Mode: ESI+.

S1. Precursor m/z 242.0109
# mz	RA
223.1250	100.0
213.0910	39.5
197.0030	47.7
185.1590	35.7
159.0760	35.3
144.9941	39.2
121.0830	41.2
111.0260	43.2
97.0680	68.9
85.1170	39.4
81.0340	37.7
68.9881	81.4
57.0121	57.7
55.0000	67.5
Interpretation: Formula: undetermined. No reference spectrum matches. Retention time: 202 s.

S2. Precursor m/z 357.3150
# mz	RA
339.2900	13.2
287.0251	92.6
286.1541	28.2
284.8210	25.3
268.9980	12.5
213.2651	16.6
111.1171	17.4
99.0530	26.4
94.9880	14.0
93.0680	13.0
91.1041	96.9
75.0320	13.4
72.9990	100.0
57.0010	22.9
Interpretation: Formula: undetermined. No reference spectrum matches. Retention time: 202 s.

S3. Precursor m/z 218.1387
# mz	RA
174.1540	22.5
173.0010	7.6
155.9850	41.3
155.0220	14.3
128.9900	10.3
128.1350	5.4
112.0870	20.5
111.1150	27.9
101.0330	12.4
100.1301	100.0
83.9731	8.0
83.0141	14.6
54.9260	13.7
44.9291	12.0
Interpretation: Best ion formula, uncertain: C10H20NO4+. Much of the strong signal is not assigned to this ion. Retention time: 203 s.

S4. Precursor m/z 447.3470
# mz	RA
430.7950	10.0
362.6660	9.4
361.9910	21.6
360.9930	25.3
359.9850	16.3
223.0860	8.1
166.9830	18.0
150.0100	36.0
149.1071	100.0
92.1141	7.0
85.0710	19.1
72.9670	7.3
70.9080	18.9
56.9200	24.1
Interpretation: Best ion formula, uncertain: C28H47O4+. A better scan would help confirm this. Much of the strong signal is not assigned to this ion. Retention time: 203 s.

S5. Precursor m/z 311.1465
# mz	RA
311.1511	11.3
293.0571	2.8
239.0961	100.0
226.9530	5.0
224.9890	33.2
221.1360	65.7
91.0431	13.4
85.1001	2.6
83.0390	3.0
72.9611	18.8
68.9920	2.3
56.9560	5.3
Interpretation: Best ion formula, uncertain: C14H24NaO6+. Another ion of the same compound would help confirm this. Much of the strong signal is not assigned to this ion. Retention time: 204 s.

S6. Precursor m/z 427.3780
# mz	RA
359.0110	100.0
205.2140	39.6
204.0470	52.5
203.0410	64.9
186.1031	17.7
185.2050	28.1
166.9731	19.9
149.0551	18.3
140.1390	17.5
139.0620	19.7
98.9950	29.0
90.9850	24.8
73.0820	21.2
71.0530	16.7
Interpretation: Composition C26H51O4+; not identified further. A better scan would help confirm this. Much of the strong signal is not assigned to this ion. Retention time: 204 s.

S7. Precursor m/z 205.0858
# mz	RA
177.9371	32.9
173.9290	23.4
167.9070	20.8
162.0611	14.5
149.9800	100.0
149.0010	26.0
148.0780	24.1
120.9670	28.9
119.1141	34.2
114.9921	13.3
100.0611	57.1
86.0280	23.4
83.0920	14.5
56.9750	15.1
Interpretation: Best ion formula, uncertain: C12H13O3+. A better scan would help confirm this. Much of the strong signal is not assigned to this ion. Retention time: 204 s.

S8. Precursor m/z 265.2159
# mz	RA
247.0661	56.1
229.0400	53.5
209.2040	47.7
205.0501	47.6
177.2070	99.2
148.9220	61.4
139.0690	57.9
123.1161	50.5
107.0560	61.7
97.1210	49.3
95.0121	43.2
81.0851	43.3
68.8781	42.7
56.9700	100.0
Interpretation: Formula: undetermined. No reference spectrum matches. Retention time: 204 s.

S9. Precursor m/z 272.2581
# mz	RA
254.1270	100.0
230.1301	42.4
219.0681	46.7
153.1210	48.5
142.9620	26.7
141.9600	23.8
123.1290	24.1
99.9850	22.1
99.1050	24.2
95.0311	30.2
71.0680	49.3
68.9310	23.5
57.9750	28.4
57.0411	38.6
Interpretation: Best ion formula, uncertain: C16H34NO2+. Much of the strong signal is not assigned to this ion. Retention time: 204 s.

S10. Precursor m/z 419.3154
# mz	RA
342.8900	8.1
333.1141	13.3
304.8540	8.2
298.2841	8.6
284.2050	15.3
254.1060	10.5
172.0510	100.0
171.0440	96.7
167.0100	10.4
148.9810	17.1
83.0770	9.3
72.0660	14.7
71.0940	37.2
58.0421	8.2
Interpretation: Best ion formula, uncertain: C26H43O4+. Estimated probability 0.66. Retention time: 205 s.
Possible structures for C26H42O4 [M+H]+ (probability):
- Maxacalcitol, C=C1C(=CC=C2CCCC3(C)C2CCC3C(C)OCCC(C)(C)O)CC(O)CC1O (0.24)
- Diisononyl phthalate, CC(C)CCCCCCOC(=O)c1ccccc1C(=O)OCCCCCCC(C)C (0.03)
- other (0.73)
Peak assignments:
- 171.0440 C11H7O2+
- 172.0510 C11H8O2+•

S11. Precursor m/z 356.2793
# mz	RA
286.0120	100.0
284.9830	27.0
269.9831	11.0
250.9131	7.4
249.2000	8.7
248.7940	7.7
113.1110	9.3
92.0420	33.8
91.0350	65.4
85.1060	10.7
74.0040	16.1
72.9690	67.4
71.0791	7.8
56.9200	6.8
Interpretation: Best ion formula, uncertain: C20H38NO4+. A better scan would help confirm this. Much of the strong signal is not assigned to this ion. Retention time: 205 s.

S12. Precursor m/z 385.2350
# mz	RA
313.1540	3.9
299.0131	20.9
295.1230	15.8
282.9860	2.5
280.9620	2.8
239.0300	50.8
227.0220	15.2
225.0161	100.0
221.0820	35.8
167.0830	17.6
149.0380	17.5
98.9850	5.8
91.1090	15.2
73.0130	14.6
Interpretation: Composition C22H34NaO4+; not identified further. Another ion of the same compound would help confirm this. Much of the strong signal is not assigned to this ion. Retention time: 205 s.

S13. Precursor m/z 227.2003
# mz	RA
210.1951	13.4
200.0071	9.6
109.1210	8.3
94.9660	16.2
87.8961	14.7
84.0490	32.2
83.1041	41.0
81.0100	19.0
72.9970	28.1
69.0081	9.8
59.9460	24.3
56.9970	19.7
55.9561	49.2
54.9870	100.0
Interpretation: Formula: undetermined. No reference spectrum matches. Retention time: 206 s.

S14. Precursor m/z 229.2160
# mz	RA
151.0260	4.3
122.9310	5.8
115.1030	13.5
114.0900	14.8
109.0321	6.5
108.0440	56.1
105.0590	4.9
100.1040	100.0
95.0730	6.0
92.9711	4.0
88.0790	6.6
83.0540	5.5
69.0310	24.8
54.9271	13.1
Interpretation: Best ion formula, uncertain: C14H29O2+. Much of the strong signal is not assigned to this ion. Retention time: 206 s.

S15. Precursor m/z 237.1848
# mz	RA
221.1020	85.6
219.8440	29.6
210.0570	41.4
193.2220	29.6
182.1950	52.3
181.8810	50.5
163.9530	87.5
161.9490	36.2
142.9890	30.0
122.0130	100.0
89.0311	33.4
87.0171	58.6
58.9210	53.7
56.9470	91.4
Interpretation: Best ion formula, uncertain: C15H25O2+. Much of the strong signal is not assigned to this ion. Retention time: 206 s.

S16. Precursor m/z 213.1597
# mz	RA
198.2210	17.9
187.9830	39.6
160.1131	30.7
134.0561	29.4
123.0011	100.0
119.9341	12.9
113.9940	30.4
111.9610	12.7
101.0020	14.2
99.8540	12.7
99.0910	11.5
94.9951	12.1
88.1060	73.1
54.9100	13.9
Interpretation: Best ion formula, uncertain: C11H21N2O2+. Much of the strong signal is not assigned to this ion. Retention time: 206 s.

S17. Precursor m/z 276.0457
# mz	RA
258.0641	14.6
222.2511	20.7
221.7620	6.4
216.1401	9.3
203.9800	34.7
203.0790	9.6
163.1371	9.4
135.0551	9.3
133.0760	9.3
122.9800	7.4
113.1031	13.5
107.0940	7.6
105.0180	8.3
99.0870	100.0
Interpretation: Formula: undetermined. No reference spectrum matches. Retention time: 207 s.

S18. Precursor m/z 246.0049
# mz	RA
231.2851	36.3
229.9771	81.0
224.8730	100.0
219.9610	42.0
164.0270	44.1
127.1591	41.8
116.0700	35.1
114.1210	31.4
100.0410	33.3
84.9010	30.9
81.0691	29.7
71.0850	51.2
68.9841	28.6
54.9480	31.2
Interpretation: Formula: undetermined. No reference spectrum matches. Retention time: 207 s.

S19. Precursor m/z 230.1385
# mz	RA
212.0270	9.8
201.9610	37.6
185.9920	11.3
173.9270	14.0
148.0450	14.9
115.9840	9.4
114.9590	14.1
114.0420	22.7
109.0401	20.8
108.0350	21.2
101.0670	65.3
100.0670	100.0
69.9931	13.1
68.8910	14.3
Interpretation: Best ion formula, uncertain: C11H20NO4+. Retention time: 207 s.

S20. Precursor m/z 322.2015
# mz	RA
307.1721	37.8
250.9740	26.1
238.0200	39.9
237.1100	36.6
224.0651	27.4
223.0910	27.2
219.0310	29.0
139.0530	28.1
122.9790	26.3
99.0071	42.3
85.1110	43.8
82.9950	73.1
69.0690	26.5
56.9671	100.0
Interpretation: Best ion formula, uncertain: C18H28NO4+. Much of the strong signal is not assigned to this ion. Retention time: 207 s.

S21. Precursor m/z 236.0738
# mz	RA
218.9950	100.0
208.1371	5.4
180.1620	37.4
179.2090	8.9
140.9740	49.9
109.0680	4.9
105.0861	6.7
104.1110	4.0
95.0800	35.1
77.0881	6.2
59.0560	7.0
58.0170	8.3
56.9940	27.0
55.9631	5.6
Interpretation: Best ion formula, uncertain: C12H14NO2S+. A better scan would help confirm this. Much of the strong signal is not assigned to this ion. Retention time: 207 s.

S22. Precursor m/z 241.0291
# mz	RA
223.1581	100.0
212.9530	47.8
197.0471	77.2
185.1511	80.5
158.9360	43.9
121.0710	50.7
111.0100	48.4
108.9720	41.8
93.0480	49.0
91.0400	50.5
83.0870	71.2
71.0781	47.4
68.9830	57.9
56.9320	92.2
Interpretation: Best ion formula, uncertain: C12H10NaO2S+. Another ion of the same compound would help confirm this. Much of the strong signal is not assigned to this ion. Retention time: 207 s.

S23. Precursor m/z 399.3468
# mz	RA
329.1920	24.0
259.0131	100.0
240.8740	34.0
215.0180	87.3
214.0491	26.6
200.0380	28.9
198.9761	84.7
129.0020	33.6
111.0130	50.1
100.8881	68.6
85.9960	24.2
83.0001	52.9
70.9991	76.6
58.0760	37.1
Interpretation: Best ion formula, uncertain: C24H47O4+. Much of the strong signal is not assigned to this ion. Retention time: 208 s.

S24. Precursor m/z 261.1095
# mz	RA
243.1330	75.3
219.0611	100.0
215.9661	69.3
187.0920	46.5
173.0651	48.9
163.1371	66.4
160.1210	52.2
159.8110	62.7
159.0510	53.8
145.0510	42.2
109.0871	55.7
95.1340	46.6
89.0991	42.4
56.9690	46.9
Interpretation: Mass differences fit C3H6 to 219.0611. Formula: undetermined. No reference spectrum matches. Retention time: 208 s.

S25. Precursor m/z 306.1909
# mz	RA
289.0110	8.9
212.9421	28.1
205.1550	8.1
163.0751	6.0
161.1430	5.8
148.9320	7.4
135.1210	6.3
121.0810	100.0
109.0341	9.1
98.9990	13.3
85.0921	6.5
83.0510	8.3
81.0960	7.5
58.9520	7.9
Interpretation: Best ion formula, uncertain: C14H28NO6+. A better scan would help confirm this. Much of the strong signal is not assigned to this ion. Retention time: 208 s.

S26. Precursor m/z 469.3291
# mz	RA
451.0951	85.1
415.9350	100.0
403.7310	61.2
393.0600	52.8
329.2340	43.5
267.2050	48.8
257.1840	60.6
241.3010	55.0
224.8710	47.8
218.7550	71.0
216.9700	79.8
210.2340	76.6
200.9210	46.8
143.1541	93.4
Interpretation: Best ion formula, uncertain: C28H46NaO4+. Another ion of the same compound would help confirm this. Retention time: 210 s.

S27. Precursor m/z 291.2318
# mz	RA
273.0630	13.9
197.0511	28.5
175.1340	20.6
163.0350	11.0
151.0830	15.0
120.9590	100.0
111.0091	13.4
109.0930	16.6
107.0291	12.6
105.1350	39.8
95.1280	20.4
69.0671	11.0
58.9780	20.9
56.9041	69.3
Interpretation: Best ion formula, uncertain: C19H31O2+. Much of the strong signal is not assigned to this ion. Retention time: 210 s.

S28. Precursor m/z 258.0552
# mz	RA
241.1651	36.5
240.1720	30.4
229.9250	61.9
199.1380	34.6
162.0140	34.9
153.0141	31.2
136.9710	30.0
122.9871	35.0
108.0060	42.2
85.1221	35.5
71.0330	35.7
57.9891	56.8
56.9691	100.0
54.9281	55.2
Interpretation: Formula: undetermined. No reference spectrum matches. Retention time: 211 s.

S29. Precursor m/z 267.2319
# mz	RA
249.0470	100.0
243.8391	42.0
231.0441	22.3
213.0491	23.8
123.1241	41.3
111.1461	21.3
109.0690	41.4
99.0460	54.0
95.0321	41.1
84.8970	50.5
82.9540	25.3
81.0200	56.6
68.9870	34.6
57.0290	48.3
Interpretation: Best ion formula, uncertain: C17H31O2+. Much of the strong signal is not assigned to this ion. Retention time: 211 s.

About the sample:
Organism: Homo sapiens
MS platform: Orbitrap Eclipse
Material: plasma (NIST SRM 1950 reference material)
Method: MS/MS in quadrupole linear ion trap
Study: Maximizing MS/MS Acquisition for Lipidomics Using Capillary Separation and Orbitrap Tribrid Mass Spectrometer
Keywords: lipidomics, nanoLC, tribrid instrument
Repository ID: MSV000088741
